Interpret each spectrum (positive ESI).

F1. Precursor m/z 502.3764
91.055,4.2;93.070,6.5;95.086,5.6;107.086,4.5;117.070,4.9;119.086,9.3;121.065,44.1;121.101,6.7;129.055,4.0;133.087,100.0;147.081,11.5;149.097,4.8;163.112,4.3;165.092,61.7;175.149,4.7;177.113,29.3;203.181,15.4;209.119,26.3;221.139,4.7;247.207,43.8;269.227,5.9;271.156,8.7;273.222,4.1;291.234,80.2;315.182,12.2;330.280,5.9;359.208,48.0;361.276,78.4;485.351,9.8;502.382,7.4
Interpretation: [M+NH4]+ of C27H48O7; a weak lead is CCCCCCCCCc1ccc(OCCOCCOCCOCCOCCOCCO)cc1 or something close to it. Confidence 0.51. RT 6.9 min.
Structure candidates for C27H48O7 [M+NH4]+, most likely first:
- CCCCCCCCCc1ccc(OCCOCCOCCOCCOCCOCCO)cc1, p=0.21
- CCCCCCC(C)(C)c1ccc(OCCOCCOCCOCCOCCOCCO)cc1, p=0.09
- something else, p=0.70
Fragment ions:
- 502.382 = C27H52NO7+ (precursor)
- 485.351 = C27H49O7+ (NH3 lost)
- 359.208 = C18H31O7+
- 315.182 = C16H27O6+
- 271.156 = C14H23O5+
- 247.207 = C17H27O+
- 209.119 = C12H17O3+
- 203.181 = C15H23+
- 175.149 = C13H19+
- 165.092 = C10H13O2+
- 163.112 = C11H15O+
- 149.097 = C10H13O+
- 147.081 = C10H11O+
- 129.055 = C6H9O3+
- 121.101 = C9H13+
- 121.065 = C8H9O+
- 119.086 = C9H11+
- 117.070 = C9H9+
- 107.086 = C8H11+
- 95.086 = C7H11+
- 93.070 = C7H9+
- 91.055 = C7H7+

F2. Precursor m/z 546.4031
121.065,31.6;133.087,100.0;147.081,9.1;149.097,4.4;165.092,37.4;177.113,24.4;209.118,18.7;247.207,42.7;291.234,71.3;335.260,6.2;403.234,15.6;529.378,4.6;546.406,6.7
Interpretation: [M+NH4]+ of C29H52O8; a weak lead is CCCCCCCCCc1ccc(OCCOCCOCCOCCOCCOCCOCCO)cc1 or something close to it. Confidence 0.51. RT 6.9 min.
Structure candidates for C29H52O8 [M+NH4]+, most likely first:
- CCCCCCCCCc1ccc(OCCOCCOCCOCCOCCOCCOCCO)cc1, p=0.21
- CCCCCCC(C)(C)c1ccc(OCCOCCOCCOCCOCCOCCOCCO)cc1, p=0.17
- something else, p=0.62
Fragment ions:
- 546.406 = C29H56NO8+ (precursor)
- 529.378 = C29H53O8+ (NH3 lost)
- 403.234 = C20H35O8+
- 291.234 = C19H31O2+
- 247.207 = C17H27O+
- 209.118 = C12H17O3+
- 165.092 = C10H13O2+
- 149.097 = C10H13O+
- 147.081 = C10H11O+
- 121.065 = C8H9O+

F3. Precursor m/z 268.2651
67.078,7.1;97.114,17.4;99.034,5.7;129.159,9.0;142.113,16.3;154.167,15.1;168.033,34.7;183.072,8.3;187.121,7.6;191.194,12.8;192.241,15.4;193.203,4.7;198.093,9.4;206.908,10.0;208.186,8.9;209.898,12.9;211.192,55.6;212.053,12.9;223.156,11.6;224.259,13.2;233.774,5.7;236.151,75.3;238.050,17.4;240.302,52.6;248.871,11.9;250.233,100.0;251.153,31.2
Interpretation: Ion formula probably C17H34NO+. This scan alone may not settle the call. Much of the strong signal is not assigned to this ion. RT 6.6 min.

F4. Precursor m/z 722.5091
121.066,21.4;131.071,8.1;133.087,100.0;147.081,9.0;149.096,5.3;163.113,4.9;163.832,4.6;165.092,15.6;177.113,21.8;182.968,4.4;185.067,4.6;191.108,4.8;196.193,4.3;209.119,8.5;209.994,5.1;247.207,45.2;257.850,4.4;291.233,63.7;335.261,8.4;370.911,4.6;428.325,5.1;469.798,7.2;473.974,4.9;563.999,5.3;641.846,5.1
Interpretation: [M+NH4]+ of C37H68O12; a weak lead is CCCCCCCCCc1ccc(OCCOCCOCCOCCOCCOCCOCCOCCOCCOCCOCCO)cc1 or something close to it. Likely class: Phenol ethers. Confidence 0.52. RT 7.0 min.
Structure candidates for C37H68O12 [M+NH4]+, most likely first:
- CCCCCCCCCc1ccc(OCCOCCOCCOCCOCCOCCOCCOCCOCCOCCOCCO)cc1, p=0.39
- CCCCCCC(C)(C)c1ccc(OCCOCCOCCOCCOCCOCCOCCOCCOCCOCCOCCO)cc1, p=0.05
- CCC(C)CCC(CC)c1ccc(OCCOCCOCCOCCOCCOCCOCCOCCOCCOCCOCCO)cc1, p=0.05
- CCCCCC(C)(CC)c1ccc(OCCOCCOCCOCCOCCOCCOCCOCCOCCOCCOCCO)cc1, p=0.04
- something else, p=0.47
Fragment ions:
- 335.261 = C21H35O3+
- 291.233 = C19H31O2+
- 247.207 = C17H27O+
- 209.119 = C12H17O3+
- 191.108 = C12H15O2+
- 185.067 = C5H13O7+
- 177.113 = C8H17O4+
- 165.092 = C10H13O2+
- 163.113 = C11H15O+
- 149.096 = C10H13O+
- 147.081 = C10H11O+
- 133.087 = C6H13O3+
- 131.071 = C6H11O3+
- 121.066 = C8H9O+

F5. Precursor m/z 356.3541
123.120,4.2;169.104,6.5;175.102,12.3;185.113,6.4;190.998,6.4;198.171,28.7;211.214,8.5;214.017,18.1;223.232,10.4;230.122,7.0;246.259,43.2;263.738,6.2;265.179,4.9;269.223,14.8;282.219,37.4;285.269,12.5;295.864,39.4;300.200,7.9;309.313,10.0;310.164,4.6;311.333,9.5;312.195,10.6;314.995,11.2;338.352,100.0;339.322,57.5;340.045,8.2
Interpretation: Ion formula probably C22H46NO2+. Much of the strong signal is not assigned to this ion. RT 7.0 min.

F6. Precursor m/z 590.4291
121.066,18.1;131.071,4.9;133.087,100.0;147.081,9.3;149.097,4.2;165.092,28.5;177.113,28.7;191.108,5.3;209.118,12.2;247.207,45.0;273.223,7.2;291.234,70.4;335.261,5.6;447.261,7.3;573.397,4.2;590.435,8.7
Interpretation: [M+NH4]+ of C31H56O9; a weak lead is CCCCCCCCCc1ccc(OCCOCCOCCOCCOCCOCCOCCOCCO)cc1 or something close to it. Confidence 0.52. RT 6.8 min.
Structure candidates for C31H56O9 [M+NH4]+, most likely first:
- CCCCCCCCCc1ccc(OCCOCCOCCOCCOCCOCCOCCOCCO)cc1, p=0.32
- CCCCCCC(C)(C)c1ccc(OCCOCCOCCOCCOCCOCCOCCOCCO)cc1, p=0.06
- CCC(C)CCC(CC)c1ccc(OCCOCCOCCOCCOCCOCCOCCOCCO)cc1, p=0.04
- CCCCC(CCCC)c1ccc(OCCOCCOCCOCCOCCOCCOCCOCCO)cc1, p=0.04
- CCCCCC(C)(CC)c1ccc(OCCOCCOCCOCCOCCOCCOCCOCCO)cc1, p=0.03
- something else, p=0.51
Fragment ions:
- 590.435 = C31H60NO9+ (precursor)
- 447.261 = C22H39O9+
- 291.234 = C19H31O2+
- 273.223 = C19H29O+
- 247.207 = C17H27O+
- 209.118 = C12H17O3+
- 191.108 = C12H15O2+
- 165.092 = C10H13O2+
- 149.097 = C10H13O+
- 147.081 = C10H11O+
- 131.071 = C6H11O3+
- 121.066 = C8H9O+

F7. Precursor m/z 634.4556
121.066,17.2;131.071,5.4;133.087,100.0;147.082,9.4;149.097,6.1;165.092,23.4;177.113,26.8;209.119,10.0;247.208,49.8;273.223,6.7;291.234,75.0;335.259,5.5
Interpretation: [M+NH4]+ of C33H60O10; best candidate, uncertain: Nonoxynol-9, CCCCCCCCCc1ccc(OCCOCCOCCOCCOCCOCCOCCOCCOCCO)cc1. Likely class: Phenol ethers. Confidence 0.52. RT 6.7 min.
Structure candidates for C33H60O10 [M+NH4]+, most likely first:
- Nonoxynol-9, CCCCCCCCCc1ccc(OCCOCCOCCOCCOCCOCCOCCOCCOCCO)cc1, p=0.52
- CCC(C)CCC(CC)c1ccc(OCCOCCOCCOCCOCCOCCOCCOCCOCCO)cc1, p=0.07
- CCC(C)CC(C)(CC)c1ccc(OCCOCCOCCOCCOCCOCCOCCOCCOCCO)cc1, p=0.06
- CCCCCCC(C)(C)c1ccc(OCCOCCOCCOCCOCCOCCOCCOCCOCCO)cc1, p=0.05
- something else, p=0.30
Fragment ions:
- 291.234 = C19H31O2+
- 273.223 = C19H29O+
- 247.208 = C17H27O+
- 209.119 = C12H17O3+
- 177.113 = C8H17O4+
- 165.092 = C10H13O2+
- 149.097 = C10H13O+
- 147.082 = C10H11O+
- 133.087 = C6H13O3+
- 131.071 = C6H11O3+
- 121.066 = C8H9O+

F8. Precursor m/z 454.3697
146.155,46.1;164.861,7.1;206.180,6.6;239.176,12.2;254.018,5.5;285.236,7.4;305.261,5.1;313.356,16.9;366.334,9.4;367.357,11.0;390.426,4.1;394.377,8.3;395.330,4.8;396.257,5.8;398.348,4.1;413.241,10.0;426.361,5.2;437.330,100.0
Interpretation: Ion formula probably C30H48NO2+. This scan alone may not settle the call. RT 6.5 min.

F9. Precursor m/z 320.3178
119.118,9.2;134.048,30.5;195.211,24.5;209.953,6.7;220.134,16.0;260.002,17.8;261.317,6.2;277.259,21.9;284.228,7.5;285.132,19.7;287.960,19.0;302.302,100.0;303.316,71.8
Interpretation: Ion formula probably C18H42NO3+. This ion alone may not settle the call. Much of the strong signal is not assigned to this ion. RT 6.7 min.

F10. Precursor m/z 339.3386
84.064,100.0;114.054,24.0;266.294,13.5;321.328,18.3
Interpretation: Composition C21H43N2O+; not identified further. This scan alone may not settle the call. Much of the strong signal is not assigned to this ion. RT 6.8 min.

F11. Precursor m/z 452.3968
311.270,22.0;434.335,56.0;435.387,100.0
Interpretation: Composition C24H54NO6+; not identified further. This scan alone may not settle the call. Much of the strong signal is not assigned to this ion. RT 6.8 min.

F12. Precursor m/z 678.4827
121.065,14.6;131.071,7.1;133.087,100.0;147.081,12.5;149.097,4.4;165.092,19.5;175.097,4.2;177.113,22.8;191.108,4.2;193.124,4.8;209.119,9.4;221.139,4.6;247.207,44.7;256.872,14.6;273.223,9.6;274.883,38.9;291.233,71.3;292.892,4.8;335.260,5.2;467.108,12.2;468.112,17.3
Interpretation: [M+NH4]+ of C35H64O11; a weak lead is CCCCCCCCCc1ccc(OCCOCCOCCOCCOCCOCCOCCOCCOCCOCCO)cc1 or something close to it. Confidence 0.52. RT 6.5 min.
Structure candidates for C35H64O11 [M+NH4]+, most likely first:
- CCCCCCCCCc1ccc(OCCOCCOCCOCCOCCOCCOCCOCCOCCOCCO)cc1, p=0.34
- CC(C)CC(C)CC(C)c1ccc(OCCOCCOCCOCCOCCOCCOCCOCCOCCOCCO)cc1, p=0.06
- CCC(C)CCC(CC)c1ccc(OCCOCCOCCOCCOCCOCCOCCOCCOCCOCCO)cc1, p=0.06
- CCCCCCC(C)(C)c1ccc(OCCOCCOCCOCCOCCOCCOCCOCCOCCOCCO)cc1, p=0.04
- CC(C)CCCCCCc1ccc(OCCOCCOCCOCCOCCOCCOCCOCCOCCOCCO)cc1, p=0.03
- something else, p=0.47
Fragment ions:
- 335.260 = C21H35O3+
- 291.233 = C19H31O2+
- 273.223 = C19H29O+
- 247.207 = C17H27O+
- 221.139 = C10H21O5+
- 209.119 = C12H17O3+
- 193.124 = C12H17O2+
- 191.108 = C12H15O2+
- 177.113 = C8H17O4+
- 175.097 = C8H15O4+
- 165.092 = C10H13O2+
- 149.097 = C10H13O+
- 147.081 = C10H11O+
- 133.087 = C6H13O3+
- 131.071 = C6H11O3+
- 121.065 = C8H9O+

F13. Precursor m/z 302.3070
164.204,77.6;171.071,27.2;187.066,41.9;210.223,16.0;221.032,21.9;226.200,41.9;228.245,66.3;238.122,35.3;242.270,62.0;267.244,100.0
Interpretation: Composition C18H40NO2+; not identified further. Much of the strong signal is not assigned to this ion. RT 7.0 min.

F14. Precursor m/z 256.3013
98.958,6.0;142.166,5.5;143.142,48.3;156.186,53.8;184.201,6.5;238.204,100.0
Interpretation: Ion formula probably C17H38N+. This scan alone may not settle the call. Much of the strong signal is not assigned to this ion. RT 7.0 min.

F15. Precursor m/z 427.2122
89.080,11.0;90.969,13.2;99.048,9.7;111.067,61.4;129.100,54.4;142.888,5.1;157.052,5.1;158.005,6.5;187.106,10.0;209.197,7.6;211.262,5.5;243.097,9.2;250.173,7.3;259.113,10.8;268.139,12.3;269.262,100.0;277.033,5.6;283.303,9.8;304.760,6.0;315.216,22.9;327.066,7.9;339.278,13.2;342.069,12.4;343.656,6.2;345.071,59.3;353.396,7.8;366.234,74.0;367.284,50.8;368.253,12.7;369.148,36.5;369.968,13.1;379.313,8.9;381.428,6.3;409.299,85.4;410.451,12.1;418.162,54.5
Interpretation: Low-mass fragments fit 157.052 C8H5N4+, 111.067 C4H7N4+. RT 6.6 min.

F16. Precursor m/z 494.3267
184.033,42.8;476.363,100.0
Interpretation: Ion formula probably C24H49NO7P+. Much of the strong signal is not assigned to this ion. RT 6.6 min.

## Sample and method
Organism or sample type: Homo sapiens
MS platform: LTQ Orbitrap Velos
Material: cells
Treatment: viral protein NSP2 plasmid
Time: 48 h
Strain: HEK293T
Title: A global lipid map reveals host dependency factors conserved across SARS-CoV-2 variants
Accession: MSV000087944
